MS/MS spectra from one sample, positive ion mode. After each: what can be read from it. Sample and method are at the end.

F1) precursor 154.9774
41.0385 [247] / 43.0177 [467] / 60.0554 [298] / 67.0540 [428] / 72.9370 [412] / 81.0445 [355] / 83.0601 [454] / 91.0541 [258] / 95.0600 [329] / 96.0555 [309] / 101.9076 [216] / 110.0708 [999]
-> No confident match or formula. It comes off at 9.6 min. Energy setting: 35.

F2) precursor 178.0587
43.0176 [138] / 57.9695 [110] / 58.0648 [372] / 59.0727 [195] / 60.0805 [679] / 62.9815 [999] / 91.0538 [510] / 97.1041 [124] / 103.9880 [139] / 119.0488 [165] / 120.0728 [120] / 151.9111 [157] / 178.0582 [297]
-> The ion is C6H9N3NaO2+. This scan alone may not settle the call. Some main peaks are unassigned, so the spectrum may be mixed. It comes off at 9.0 min. Energy setting: 35.

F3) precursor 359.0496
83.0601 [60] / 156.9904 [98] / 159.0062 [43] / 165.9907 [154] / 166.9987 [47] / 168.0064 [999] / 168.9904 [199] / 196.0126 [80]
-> Ranked ion formulas (unconfirmed): C10H12N6O7P+ (100% of fragment height). By mass alone: 83.0601 C4H7N2+. It comes off at 8.9 min. Energy setting: 35.

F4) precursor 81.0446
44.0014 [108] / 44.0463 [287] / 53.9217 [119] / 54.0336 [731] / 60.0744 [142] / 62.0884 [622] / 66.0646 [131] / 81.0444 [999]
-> Tentative composition C4H5N2+. May be an in-source fragment. It comes off at 9.0 min. Energy setting: 35.

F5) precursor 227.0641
43.0176 [336] C2H3O+ / 43.0541 [758] C3H7+ / 45.9049 [244] / 47.9272 [251] / 55.0541 [361] C4H7+ / 57.0696 [999] C4H9+ / 67.0539 [445] C5H7+ / 71.0854 [329] C5H11+ / 81.0695 [386] C6H9+ / 95.0853 [370] C7H11+ / 110.0710 [490] / 153.1151 [279] / 179.8001 [296] / 209.8083 [269] / 227.0631 [463] C7H12N2NaO5+ (precursor)
-> Tentative composition C7H12N2NaO5+. This ion alone may not settle the call. It comes off at 9.1 min. Energy setting: 35.

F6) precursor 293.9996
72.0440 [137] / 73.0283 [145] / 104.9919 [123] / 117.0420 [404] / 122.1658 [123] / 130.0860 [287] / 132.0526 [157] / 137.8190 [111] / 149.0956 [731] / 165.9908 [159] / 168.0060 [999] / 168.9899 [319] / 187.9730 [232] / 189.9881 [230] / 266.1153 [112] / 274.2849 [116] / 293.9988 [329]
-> By mass alone: 73.0283 C3H5O2+, 72.0440 C3H6NO+. It comes off at 9.0 min. Energy setting: 35.

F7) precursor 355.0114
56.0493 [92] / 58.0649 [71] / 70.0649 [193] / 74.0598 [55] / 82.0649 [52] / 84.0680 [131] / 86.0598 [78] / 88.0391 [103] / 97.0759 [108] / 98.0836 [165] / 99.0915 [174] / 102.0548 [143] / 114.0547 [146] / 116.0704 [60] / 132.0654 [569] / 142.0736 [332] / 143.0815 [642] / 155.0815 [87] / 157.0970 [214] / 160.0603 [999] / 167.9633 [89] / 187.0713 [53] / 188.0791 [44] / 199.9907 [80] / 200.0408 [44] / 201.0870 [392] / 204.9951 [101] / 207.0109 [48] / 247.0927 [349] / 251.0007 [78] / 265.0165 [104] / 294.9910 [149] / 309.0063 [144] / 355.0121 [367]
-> By mass alone: 143.0815 C6H11N2O2+, 132.0654 C5H10NO3+, 116.0704 C5H10NO2+, 114.0547 C5H8NO2+, 102.0548 C4H8NO2+, 99.0915 C5H11N2+, 97.0759 C5H9N2+, 88.0391 C3H6NO2+, 86.0598 C4H8NO+, 82.0649 C5H8N+, 74.0598 C3H8NO+, 70.0649 C4H8N+, 58.0649 C3H8N+, 56.0493 C3H6N+. It comes off at 9.0 min. Energy setting: 35.

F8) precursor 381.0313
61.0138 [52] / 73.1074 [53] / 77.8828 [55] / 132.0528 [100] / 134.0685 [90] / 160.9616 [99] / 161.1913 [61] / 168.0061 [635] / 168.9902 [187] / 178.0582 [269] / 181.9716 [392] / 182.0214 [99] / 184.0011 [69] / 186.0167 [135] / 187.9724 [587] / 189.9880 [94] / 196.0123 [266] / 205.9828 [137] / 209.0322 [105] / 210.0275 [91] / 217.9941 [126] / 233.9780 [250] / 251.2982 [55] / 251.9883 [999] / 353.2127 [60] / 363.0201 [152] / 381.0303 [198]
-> Mass differences fit H2O to 363.0201, C5H7NO3 to 251.9883. It comes off at 9.0 min. Energy setting: 35.

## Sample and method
Species: Homo sapiens
MS platform: Thermo Orbitrap Fusion Lumos Tribrid
Clinical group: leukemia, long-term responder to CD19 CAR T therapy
Treatment: CD19 CAR T cell therapy
Time: day 28 after CAR T infusion
Method: HILIC positive
Material: bone marrow serum
Sample: sample source: Bone marrow serum
Title: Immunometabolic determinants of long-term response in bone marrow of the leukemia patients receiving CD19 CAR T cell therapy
